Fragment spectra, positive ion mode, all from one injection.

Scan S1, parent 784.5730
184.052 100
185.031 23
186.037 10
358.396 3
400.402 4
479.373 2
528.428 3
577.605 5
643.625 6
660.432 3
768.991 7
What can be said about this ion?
A weak lead: PC 36:4, C44H80NO8P, [M+H]+. What was isolated is the M+2 isotope of that ion. Estimated probability 0.57. RT 3066 s.

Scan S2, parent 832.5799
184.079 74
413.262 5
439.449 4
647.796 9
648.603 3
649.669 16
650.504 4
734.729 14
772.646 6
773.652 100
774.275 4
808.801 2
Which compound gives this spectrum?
Ion formula probably C48H83NO8P+. This scan alone may not settle the call. Much of the strong signal is not assigned to this ion. RT 3136 s.

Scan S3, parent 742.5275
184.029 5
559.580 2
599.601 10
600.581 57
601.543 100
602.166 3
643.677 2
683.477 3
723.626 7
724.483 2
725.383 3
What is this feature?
Ion formula probably C41H75NO8P+. What was isolated is the M+2 isotope of that ion. Estimated probability 0.61. RT 3164 s.

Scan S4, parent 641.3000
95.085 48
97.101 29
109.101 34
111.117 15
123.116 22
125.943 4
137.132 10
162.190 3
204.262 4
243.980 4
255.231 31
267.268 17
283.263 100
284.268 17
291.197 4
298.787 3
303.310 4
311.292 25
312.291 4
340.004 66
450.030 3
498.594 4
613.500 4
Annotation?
Low-mass fragments fit 137.132 C10H17+, 123.116 C9H15+, 111.117 C8H15+, 109.101 C8H13+, 97.101 C7H13+, 95.085 C7H11+. RT 3134 s.

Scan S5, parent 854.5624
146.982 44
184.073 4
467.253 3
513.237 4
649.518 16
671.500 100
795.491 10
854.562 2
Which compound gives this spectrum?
C48H82NNaO8P+; most likely C48H82NO8P as [M+Na]+. No structure assigned. Likely class: Glycerophospholipids. Estimated probability 0.87. RT 3080 s.
Peak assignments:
- m/z 146.982 C2H5NaO4P+
- m/z 513.237 C27H39NaO6P+
- m/z 795.491 C45H73NaO8P+ (loss of C3H9N)
- m/z 854.562 C48H82NNaO8P+ precursor

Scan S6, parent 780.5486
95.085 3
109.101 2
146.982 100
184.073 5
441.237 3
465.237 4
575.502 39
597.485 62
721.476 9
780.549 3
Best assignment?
C42H80NNaO8P+; most likely C42H80NO8P as [M+Na]+. No structure assigned. Likely class: Glycerophospholipids. Estimated probability 0.83. RT 3113 s.
Peak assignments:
- m/z 146.982 C2H5NaO4P+
- m/z 721.476 C39H71NaO8P+ (loss of C3H9N)
- m/z 780.549 C42H80NNaO8P+ precursor

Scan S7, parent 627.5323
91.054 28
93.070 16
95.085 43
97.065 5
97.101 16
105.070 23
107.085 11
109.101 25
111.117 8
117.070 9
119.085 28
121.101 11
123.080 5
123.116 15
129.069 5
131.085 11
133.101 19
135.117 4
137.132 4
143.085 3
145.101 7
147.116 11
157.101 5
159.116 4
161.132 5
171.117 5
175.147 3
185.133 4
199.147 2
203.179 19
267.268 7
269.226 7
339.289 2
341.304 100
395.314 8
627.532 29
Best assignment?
Ion formula probably C41H71O4+. RT 3079 s.
Peak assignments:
- m/z 91.054 C7H7+
- m/z 93.070 C7H9+
- m/z 95.085 C7H11+
- m/z 97.065 C6H9O+
- m/z 97.101 C7H13+
- m/z 105.070 C8H9+
- m/z 107.085 C8H11+
- m/z 109.101 C8H13+
- m/z 111.117 C8H15+
- m/z 117.070 C9H9+
- m/z 119.085 C9H11+
- m/z 121.101 C9H13+
- m/z 123.080 C8H11O+
- m/z 123.116 C9H15+
- m/z 129.069 C10H9+
- m/z 131.085 C10H11+
- m/z 133.101 C10H13+
- m/z 137.132 C10H17+
- m/z 145.101 C11H13+
- m/z 147.116 C11H15+
- m/z 157.101 C12H13+
- m/z 161.132 C12H17+
- m/z 171.117 C13H15+
- m/z 203.179 C15H23+
- m/z 267.268 C18H35O+
- m/z 269.226 C20H29+
- m/z 341.304 C21H41O3+
- m/z 395.314 C24H43O4+
- m/z 627.532 C41H71O4+ precursor

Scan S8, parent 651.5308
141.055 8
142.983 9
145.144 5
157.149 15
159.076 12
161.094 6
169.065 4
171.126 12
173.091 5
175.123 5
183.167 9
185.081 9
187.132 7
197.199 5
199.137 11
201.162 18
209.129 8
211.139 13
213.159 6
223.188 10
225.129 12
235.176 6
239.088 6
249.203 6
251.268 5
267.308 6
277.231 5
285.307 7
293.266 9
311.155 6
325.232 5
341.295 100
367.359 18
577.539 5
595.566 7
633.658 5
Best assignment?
The ion is C43H71O4+. This scan alone may not settle the call. Much of the strong signal is not assigned to this ion. RT 3088 s.

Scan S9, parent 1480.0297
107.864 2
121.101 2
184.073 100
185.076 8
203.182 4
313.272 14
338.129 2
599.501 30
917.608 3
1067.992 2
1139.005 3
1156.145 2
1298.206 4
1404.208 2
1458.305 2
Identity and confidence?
Probably PE 36:4, C41H74NO8P, as [2M+H]+. Another ion of the same compound would help confirm this. Estimated probability 0.87. RT 3167 s.
Peak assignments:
- m/z 184.073 C5H15NO4P+
- m/z 313.272 C19H37O3+

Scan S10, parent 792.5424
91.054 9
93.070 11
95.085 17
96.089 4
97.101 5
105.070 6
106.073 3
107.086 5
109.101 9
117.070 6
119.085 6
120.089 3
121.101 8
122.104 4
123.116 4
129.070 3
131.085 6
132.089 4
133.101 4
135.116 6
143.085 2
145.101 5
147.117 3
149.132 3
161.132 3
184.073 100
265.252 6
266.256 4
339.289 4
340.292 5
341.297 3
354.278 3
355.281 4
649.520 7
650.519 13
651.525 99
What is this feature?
Precursor loses C2H8NO4P to 651.525. Low-mass fragments fit 135.116 C10H15+, 131.085 C10H11+, 121.101 C9H13+, 119.085 C9H11+, 117.070 C9H9+, 109.101 C8H13+, 107.086 C8H11+, 105.070 C8H9+, 95.085 C7H11+, 93.070 C7H9+, 91.054 C7H7+. RT 3145 s.

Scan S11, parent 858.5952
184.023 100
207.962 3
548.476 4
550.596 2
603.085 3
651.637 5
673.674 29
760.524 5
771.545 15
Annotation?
Ion formula probably C50H85NO8P+. This scan alone may not settle the call. RT 3128 s.

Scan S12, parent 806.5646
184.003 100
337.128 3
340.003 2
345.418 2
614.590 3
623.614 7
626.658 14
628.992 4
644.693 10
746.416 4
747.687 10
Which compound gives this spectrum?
Ion formula probably C46H81NO8P+. This scan alone may not settle the call. Estimated probability 0.68. RT 3117 s.
Peak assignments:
- m/z 623.614 C44H79O+

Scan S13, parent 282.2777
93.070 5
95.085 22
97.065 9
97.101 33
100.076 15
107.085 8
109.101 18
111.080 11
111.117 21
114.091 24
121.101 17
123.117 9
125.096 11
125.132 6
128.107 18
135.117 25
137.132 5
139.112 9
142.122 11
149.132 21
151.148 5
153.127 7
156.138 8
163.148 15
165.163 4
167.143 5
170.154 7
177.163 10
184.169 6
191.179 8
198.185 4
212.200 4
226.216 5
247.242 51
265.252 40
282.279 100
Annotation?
A weak lead: FA 18:1 amide, C18H35NO, [M+H]+. Estimated probability 0.53. RT 3116 s.
Peak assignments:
- m/z 93.070 C7H9+
- m/z 95.085 C7H11+
- m/z 97.065 C6H9O+
- m/z 97.101 C7H13+
- m/z 100.076 C5H10NO+
- m/z 107.085 C8H11+
- m/z 109.101 C8H13+
- m/z 111.080 C7H11O+
- m/z 111.117 C8H15+
- m/z 114.091 C6H12NO+
- m/z 121.101 C9H13+
- m/z 123.117 C9H15+
- m/z 125.096 C8H13O+
- m/z 125.132 C9H17+
- m/z 128.107 C7H14NO+
- m/z 135.117 C10H15+
- m/z 137.132 C10H17+
- m/z 139.112 C9H15O+
- m/z 142.122 C8H16NO+
- m/z 149.132 C11H17+
- m/z 151.148 C11H19+
- m/z 153.127 C10H17O+
- m/z 156.138 C9H18NO+
- m/z 165.163 C12H21+
- m/z 167.143 C11H19O+
- m/z 170.154 C10H20NO+
- m/z 184.169 C11H22NO+ (loss of C7H14)
- m/z 198.185 C12H24NO+ (loss of C6H12)
- m/z 212.200 C13H26NO+ (loss of C5H10)
- m/z 226.216 C14H28NO+ (loss of C4H8)
- m/z 247.242 C18H31+ (loss of H2O + NH3)
- m/z 265.252 C18H33O+ (loss of NH3)
- m/z 282.279 C18H36NO+ precursor

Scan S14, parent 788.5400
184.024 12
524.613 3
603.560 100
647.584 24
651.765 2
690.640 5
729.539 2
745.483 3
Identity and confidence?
C42H79NO10P+; most likely C42H78NO10P as [M+H]+. No structure assigned. Estimated probability 0.74. RT 3072 s.
Peak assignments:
- m/z 184.024 C7H6NO5+
- m/z 647.584 C41H77NO4+•

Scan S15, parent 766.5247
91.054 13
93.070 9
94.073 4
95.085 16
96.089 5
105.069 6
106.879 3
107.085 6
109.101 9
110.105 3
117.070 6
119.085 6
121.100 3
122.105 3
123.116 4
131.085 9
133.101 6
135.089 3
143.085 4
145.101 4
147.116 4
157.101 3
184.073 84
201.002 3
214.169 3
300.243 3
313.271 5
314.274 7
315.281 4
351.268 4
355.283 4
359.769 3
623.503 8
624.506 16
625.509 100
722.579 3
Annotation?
Precursor loses C2H8NO4P to 625.509. Low-mass fragments fit 133.101 C10H13+, 131.085 C10H11+, 119.085 C9H11+, 117.070 C9H9+, 109.101 C8H13+, 107.085 C8H11+, 105.069 C8H9+, 95.085 C7H11+, 93.070 C7H9+, 91.054 C7H7+. RT 3111 s.

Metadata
Organism: Mus musculus
Mass spectrometer: LTQ Orbitrap Velos
Time: 1 days
Method: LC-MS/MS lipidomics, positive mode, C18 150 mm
Strain: C57BL/6J
Material: brain cortex
Extract: MPLEx chloroform/methanol, lipid phase
Treatment: mock (PBS)
Dataset: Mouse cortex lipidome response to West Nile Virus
Keywords: omics, lipidomics, WNV
Accession: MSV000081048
